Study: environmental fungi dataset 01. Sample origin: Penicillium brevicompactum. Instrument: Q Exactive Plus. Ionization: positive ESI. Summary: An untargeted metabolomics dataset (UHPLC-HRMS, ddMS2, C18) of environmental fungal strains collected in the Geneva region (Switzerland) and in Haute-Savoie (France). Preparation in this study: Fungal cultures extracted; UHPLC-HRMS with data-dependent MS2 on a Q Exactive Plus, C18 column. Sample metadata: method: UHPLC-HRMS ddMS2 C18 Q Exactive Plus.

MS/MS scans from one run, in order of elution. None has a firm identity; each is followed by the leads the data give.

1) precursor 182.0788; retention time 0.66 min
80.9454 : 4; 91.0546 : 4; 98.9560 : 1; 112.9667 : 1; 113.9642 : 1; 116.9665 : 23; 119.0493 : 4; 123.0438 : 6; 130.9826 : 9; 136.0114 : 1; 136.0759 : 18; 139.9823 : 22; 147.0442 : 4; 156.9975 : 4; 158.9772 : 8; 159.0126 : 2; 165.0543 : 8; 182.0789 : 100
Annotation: Formula: undetermined. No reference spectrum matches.

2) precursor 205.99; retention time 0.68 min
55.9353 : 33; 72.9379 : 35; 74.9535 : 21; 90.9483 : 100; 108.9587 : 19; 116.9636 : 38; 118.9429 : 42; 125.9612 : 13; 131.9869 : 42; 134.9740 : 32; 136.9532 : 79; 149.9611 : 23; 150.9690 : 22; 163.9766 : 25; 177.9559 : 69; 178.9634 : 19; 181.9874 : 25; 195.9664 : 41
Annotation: Reads as inorganic or metal-containing ion. Confidence 0.80.

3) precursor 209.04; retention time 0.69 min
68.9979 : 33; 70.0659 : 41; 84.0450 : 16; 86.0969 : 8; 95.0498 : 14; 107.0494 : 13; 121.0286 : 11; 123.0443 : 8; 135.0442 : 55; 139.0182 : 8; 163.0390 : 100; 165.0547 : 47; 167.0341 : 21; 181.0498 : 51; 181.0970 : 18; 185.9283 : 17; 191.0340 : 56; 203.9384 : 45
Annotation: Low-mass fragments fit 123.0443 C7H7O2+, 107.0494 C7H7O+. Formula: undetermined. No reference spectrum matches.

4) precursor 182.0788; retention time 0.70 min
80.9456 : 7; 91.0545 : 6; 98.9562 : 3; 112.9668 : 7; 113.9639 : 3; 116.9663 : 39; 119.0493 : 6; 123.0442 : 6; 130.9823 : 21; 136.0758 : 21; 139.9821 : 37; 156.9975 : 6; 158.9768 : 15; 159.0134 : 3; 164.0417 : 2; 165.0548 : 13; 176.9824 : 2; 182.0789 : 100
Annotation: Formula: undetermined. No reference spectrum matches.

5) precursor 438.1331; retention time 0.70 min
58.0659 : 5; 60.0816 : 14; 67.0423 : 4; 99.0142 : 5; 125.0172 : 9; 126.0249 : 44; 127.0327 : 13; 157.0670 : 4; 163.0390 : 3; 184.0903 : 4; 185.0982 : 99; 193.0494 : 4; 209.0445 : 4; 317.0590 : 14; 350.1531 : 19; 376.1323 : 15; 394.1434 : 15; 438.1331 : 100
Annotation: Formula: undetermined. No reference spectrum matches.

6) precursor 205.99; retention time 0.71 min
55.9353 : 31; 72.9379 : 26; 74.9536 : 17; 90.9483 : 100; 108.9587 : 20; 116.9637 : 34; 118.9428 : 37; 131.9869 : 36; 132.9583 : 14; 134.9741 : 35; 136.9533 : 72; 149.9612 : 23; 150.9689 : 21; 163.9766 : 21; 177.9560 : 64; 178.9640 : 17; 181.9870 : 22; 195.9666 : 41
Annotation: Reads as inorganic or metal-containing ion. Confidence 0.80.

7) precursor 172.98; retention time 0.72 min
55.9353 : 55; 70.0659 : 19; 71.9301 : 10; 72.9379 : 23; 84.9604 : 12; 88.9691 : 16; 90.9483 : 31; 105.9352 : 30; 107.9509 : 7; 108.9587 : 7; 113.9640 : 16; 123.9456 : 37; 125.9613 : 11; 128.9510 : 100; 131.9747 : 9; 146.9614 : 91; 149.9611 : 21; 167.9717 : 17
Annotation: Reads as inorganic or metal-containing ion. Confidence 0.80.

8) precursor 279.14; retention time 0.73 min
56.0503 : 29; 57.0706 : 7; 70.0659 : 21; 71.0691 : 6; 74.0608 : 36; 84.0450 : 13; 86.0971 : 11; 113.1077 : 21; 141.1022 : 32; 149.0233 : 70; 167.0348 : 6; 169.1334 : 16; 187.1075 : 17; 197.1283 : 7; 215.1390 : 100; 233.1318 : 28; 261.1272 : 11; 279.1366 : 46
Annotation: Formula: undetermined. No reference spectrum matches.

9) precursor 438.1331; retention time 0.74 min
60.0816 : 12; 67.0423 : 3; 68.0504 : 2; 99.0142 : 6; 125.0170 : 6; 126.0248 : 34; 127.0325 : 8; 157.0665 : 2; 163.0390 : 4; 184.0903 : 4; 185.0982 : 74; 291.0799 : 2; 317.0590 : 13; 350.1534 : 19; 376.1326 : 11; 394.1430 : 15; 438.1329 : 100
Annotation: Formula: undetermined. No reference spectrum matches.

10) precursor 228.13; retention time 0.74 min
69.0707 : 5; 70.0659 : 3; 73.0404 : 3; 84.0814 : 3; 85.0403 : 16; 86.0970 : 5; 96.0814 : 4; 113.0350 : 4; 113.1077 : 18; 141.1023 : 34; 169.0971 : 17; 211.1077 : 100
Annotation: Low-mass fragments fit 113.1077 C6H13N2+. Formula: undetermined. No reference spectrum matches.

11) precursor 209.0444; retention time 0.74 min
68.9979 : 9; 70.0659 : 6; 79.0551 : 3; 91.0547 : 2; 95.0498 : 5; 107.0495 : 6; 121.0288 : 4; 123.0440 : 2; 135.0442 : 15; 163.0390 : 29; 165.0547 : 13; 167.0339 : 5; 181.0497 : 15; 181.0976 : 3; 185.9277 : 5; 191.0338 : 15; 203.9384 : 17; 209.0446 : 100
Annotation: Low-mass fragments fit 167.0339 C8H7O4+, 123.0440 C7H7O2+, 107.0495 C7H7O+, 95.0498 C6H7O+, 91.0547 C7H7+. Formula: undetermined. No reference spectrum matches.

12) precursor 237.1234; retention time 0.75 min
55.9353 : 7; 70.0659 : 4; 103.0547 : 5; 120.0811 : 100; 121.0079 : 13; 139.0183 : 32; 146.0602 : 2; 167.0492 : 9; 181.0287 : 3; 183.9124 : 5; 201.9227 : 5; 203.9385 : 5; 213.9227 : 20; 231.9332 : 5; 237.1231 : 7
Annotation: Low-mass fragments fit 120.0811 C8H10N+. Commonly read as 120.0811 (phenylalanine immonium), though other structures fit. Formula: undetermined. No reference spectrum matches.

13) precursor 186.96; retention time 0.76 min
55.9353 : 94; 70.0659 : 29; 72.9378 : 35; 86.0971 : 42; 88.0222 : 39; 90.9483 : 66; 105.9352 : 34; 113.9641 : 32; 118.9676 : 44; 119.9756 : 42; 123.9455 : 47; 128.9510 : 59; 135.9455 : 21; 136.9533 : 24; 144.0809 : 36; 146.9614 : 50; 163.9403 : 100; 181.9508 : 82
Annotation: Reads as inorganic or metal-containing ion. Confidence 0.80.

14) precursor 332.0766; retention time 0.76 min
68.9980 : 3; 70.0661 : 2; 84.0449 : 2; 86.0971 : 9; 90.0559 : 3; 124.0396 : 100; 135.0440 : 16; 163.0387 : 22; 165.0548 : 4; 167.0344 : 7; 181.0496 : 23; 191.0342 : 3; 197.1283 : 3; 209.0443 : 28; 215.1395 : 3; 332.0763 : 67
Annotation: Low-mass fragments fit 124.0396 C6H6NO2+. Formula: undetermined. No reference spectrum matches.

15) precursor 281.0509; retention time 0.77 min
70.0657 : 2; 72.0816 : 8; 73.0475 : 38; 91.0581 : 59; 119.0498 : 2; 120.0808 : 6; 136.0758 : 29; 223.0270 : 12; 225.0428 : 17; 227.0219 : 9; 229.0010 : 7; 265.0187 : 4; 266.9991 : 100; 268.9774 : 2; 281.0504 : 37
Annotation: Reads as siloxane background ion. Confidence 0.95.

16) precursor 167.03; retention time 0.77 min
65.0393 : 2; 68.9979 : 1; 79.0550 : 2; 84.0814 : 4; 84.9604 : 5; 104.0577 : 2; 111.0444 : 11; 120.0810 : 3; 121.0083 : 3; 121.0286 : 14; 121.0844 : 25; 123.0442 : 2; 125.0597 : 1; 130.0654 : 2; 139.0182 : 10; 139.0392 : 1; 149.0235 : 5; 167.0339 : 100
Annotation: Low-mass fragments fit 111.0444 C6H7O2+. Formula: undetermined. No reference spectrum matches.

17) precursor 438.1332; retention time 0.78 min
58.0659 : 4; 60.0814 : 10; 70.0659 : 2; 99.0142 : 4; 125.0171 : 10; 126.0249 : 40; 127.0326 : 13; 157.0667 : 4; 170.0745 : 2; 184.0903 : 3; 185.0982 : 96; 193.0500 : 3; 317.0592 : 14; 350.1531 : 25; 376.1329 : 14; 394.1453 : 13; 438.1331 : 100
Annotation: Formula: undetermined. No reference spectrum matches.

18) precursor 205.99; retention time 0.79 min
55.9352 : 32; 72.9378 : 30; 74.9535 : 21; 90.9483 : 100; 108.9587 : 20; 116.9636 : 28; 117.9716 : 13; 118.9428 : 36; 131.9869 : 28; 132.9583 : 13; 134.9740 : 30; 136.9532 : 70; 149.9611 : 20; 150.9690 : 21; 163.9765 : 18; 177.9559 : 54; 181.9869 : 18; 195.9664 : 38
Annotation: Reads as inorganic or metal-containing ion. Confidence 0.80.

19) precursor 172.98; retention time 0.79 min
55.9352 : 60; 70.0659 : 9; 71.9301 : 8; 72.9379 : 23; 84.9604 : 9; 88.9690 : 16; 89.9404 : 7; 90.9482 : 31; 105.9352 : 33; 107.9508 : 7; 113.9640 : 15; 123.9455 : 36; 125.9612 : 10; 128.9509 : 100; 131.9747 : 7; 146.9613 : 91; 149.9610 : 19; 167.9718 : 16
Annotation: Reads as inorganic or metal-containing ion. Confidence 0.80.

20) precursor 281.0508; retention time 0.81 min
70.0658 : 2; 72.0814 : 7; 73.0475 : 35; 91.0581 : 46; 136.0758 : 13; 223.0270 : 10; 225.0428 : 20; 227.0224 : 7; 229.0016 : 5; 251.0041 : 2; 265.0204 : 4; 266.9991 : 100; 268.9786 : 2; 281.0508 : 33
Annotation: Reads as siloxane background ion. Confidence 0.95.

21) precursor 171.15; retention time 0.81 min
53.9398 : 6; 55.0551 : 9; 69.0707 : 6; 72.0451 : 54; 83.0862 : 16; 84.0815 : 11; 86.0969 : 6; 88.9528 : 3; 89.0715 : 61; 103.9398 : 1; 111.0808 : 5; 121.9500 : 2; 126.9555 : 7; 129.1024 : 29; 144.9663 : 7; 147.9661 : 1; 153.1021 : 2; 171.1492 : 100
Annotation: Low-mass fragments fit 129.1024 C6H13N2O+, 111.0808 C7H11O+, 89.0715 C3H9N2O+, 86.0969 C5H12N+. Formula: undetermined. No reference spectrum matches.

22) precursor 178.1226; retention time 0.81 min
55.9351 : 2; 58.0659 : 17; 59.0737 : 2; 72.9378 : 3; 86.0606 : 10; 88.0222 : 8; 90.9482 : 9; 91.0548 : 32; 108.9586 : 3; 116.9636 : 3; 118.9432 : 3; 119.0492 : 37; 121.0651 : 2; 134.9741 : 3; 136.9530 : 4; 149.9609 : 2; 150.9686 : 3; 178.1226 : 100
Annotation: Low-mass fragments fit 121.0651 C8H9O+, 91.0548 C7H7+, 86.0606 C4H8NO+. Commonly read as 91.0548 (benzyl or tropylium), though other structures fit. Formula: undetermined. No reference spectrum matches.

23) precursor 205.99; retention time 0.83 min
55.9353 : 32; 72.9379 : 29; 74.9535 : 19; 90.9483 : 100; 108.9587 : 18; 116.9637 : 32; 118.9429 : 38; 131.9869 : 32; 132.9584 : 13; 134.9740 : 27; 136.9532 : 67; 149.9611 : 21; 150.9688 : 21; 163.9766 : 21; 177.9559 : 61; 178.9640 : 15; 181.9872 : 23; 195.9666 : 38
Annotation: Reads as inorganic or metal-containing ion. Confidence 0.80.

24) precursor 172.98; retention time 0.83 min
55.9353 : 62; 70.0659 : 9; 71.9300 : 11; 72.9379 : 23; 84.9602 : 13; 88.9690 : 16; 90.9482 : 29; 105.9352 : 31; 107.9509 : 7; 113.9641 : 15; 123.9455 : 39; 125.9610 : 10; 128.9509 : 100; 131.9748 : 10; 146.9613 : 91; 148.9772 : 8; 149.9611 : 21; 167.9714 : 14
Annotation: Reads as inorganic or metal-containing ion. Confidence 0.80.

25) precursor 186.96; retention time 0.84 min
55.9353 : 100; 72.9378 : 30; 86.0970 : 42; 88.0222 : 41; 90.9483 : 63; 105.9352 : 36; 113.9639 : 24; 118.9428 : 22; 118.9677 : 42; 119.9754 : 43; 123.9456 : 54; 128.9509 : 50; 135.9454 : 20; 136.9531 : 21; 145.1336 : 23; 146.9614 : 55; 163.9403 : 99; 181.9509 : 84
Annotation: Reads as inorganic or metal-containing ion. Confidence 0.80.
